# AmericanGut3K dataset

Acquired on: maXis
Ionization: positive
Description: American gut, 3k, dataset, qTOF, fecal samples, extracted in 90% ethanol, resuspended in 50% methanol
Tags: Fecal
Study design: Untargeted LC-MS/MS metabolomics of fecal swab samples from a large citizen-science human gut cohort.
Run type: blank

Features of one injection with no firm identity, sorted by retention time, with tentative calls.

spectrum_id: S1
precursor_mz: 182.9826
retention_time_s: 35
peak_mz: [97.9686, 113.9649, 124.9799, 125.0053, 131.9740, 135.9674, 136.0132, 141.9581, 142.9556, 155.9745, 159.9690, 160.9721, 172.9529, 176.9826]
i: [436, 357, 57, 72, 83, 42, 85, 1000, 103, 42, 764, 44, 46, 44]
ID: Reads as inorganic or metal-containing ion.

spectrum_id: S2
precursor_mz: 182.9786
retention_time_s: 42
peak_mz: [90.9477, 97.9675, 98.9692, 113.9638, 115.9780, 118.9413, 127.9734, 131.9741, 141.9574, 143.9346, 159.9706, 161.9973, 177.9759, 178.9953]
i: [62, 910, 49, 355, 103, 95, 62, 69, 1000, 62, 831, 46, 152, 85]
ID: Reads as inorganic or metal-containing ion.

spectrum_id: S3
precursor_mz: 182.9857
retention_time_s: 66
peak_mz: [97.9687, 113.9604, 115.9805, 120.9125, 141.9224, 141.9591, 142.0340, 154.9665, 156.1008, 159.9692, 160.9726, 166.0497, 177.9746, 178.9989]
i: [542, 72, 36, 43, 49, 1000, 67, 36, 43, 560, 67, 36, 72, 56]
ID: Reads as inorganic or metal-containing ion.

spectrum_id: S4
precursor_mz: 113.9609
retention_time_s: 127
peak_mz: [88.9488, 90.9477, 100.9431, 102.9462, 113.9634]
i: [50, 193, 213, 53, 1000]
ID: Reads as inorganic or metal-containing ion.

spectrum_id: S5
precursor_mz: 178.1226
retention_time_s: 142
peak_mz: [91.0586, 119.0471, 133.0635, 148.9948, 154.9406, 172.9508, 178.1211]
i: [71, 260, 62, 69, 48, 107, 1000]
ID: The ion is C11H16NO+. This scan alone may not settle the call.

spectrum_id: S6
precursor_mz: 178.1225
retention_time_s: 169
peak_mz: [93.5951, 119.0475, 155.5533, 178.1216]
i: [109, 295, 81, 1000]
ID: The ion is C11H16NO+. This scan alone may not settle the call.

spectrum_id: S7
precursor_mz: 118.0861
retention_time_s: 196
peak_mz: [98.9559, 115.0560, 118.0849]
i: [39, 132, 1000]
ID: The ion is C5H12NO2+. This scan alone may not settle the call.

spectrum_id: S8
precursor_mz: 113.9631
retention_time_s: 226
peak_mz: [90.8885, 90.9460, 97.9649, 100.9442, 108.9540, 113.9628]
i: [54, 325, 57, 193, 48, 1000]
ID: Probably not a sample metabolite as such: iron adduct ion, FeC2H4NO+. This scan alone may not settle the call.

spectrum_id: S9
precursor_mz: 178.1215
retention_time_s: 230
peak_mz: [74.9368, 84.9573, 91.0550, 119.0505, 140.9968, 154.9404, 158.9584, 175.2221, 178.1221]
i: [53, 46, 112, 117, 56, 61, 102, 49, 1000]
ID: The ion is C11H16NO+. This scan alone may not settle the call.

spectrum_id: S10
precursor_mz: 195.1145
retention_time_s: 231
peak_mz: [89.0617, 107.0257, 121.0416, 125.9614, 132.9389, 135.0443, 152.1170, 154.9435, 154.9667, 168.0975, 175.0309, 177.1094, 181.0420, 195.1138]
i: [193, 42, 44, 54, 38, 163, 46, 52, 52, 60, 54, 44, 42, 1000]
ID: Best ion formula, uncertain: C8H20O3P+. This spectrum alone may not be enough to confirm it.

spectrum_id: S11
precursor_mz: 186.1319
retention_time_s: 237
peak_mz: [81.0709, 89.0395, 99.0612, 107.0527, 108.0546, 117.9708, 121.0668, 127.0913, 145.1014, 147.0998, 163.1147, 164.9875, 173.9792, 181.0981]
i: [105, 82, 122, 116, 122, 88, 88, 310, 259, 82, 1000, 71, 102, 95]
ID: No confident formula. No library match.

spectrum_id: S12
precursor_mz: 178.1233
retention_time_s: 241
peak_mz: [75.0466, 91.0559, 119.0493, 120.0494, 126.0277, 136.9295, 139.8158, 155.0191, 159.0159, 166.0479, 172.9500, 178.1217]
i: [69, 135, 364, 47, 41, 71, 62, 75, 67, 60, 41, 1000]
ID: Best ion formula, uncertain: C11H16NO+.

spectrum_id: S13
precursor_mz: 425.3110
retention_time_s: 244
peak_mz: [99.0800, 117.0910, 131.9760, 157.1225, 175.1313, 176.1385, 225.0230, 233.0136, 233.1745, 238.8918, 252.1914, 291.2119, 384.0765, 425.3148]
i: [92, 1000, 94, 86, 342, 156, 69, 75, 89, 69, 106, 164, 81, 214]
ann: ["C6H11O+", "C6H13O2+", null, "C9H17O2+", null, null, null, null, "C12H25O4+", null, null, null, null, "C21H45O8+ (precursor)"]
ID: Likely PPG (7), CC(O)COC(C)COC(C)COC(C)COC(C)COC(C)COC(C)CO (C21H44O8, [M+H]+). Class: Organooxygen compounds.
Possible structures for C21H44O8 [M+H]+ (probability): PPG (7), CC(O)COC(C)COC(C)COC(C)COC(C)COC(C)COC(C)CO, p=0.83; CC(O)COCC(C)OCC(C)OCC(C)OCC(C)OCC(C)OCC(C)O, p=0.11; not listed, p=0.06

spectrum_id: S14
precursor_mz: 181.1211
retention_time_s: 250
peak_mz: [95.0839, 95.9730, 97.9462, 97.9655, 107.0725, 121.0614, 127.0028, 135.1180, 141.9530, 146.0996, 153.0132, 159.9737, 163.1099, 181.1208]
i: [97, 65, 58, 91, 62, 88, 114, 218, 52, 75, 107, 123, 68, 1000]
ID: The ion is C11H17O2+. This scan alone may not settle the call.

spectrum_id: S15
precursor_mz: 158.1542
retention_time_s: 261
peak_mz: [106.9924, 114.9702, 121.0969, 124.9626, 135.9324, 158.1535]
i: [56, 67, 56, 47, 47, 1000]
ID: Best ion formula, uncertain: C9H20NO+.

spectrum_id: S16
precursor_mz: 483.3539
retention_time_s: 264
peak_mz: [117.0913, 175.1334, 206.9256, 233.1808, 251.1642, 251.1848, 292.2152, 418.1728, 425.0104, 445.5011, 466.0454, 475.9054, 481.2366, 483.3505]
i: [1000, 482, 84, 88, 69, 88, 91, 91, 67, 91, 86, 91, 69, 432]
ann: ["C6H13O2+", "C9H19O3+", null, null, "C15H23O3+", "C12H27O5+", null, null, null, null, null, null, null, "C24H51O9+ (precursor)"]
ID: Likely PPG (8), CC(O)COC(C)COC(C)COC(C)COC(C)COC(C)COC(C)COC(C)CO (C24H50O9, [M+H]+). Class: Organooxygen compounds.
Possible structures for C24H50O9 [M+H]+ (probability): PPG (8), CC(O)COC(C)COC(C)COC(C)COC(C)COC(C)COC(C)COC(C)CO, p=0.83; not listed, p=0.17

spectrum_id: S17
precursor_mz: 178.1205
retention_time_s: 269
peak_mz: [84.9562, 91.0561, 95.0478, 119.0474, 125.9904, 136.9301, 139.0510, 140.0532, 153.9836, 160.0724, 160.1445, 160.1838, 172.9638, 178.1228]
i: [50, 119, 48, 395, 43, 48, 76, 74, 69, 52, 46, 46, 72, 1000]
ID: Losses from the precursor: C3H9N to 119.0474. No confident formula. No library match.

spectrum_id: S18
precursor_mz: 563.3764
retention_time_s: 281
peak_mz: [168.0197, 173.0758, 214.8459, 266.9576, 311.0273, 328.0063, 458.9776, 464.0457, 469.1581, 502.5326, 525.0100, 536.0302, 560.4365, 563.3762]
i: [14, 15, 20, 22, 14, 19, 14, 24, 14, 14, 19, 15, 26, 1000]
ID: Best ion formula, uncertain: C27H56NaO10+. This ion alone may not settle the call.

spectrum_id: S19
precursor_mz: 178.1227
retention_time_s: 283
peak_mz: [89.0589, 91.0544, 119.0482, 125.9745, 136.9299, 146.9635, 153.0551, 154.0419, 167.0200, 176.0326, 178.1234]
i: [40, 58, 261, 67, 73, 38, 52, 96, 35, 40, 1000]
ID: The ion is C11H16NO+.

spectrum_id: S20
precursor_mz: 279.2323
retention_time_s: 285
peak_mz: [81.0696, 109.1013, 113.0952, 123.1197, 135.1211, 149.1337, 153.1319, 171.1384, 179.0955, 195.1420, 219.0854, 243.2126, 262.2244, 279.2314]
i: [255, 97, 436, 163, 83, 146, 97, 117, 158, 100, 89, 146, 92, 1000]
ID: The ion is C18H31O2+.

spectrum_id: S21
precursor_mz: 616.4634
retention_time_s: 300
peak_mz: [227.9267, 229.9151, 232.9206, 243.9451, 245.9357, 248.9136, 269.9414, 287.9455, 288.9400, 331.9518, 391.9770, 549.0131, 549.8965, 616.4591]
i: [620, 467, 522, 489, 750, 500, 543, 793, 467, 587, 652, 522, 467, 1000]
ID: Best ion formula, uncertain: C30H66NO11+. This scan alone may not settle the call. Much of the strong signal is not assigned to this ion.

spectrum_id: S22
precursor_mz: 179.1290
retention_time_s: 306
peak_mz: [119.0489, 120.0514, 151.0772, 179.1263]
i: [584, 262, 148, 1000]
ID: Best ion formula, uncertain: C8H20NOS+. The selected precursor is its M+1 isotope peak.

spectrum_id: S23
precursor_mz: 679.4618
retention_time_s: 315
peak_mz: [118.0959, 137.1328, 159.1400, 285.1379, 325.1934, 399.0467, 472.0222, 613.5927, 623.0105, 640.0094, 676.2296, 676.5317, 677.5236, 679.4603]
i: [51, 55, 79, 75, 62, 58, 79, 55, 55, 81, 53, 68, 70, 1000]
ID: Best ion formula, uncertain: C33H68NaO12+. This ion alone may not settle the call.

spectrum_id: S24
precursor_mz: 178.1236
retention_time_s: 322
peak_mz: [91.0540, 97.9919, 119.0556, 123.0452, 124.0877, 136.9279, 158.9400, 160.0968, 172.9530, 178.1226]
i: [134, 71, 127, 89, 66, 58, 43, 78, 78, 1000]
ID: The ion is C11H16NO+. This scan alone may not settle the call.

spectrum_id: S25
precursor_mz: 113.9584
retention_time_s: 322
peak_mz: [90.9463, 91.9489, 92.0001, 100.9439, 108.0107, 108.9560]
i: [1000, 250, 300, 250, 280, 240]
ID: Reads as inorganic or metal-containing ion.

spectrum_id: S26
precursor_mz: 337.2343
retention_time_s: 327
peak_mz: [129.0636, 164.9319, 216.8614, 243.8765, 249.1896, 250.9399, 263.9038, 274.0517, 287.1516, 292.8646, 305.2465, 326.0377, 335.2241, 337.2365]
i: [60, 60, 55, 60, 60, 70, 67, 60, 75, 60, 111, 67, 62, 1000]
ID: Best ion formula, uncertain: C18H34NaO4+. This scan alone may not settle the call.

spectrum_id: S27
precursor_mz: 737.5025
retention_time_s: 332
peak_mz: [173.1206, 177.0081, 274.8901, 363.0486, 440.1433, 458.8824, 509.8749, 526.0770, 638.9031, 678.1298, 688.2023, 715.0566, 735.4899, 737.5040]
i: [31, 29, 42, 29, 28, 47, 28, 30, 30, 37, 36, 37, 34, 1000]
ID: The ion is C36H74NaO13+. This ion alone may not settle the call.

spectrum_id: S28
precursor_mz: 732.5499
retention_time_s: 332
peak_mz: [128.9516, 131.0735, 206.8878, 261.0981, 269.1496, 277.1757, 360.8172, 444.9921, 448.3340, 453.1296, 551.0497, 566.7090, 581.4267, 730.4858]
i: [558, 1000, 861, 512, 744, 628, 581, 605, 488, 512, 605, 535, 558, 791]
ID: Best ion formula, uncertain: C36H78NO13+. This scan alone may not settle the call. Much of the strong signal is not assigned to this ion.

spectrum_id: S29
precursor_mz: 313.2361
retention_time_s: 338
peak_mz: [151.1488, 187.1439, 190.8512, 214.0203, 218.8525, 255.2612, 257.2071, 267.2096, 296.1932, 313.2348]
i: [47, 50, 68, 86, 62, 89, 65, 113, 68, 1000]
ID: Best ion formula, uncertain: C18H33O4+. This scan alone may not settle the call.
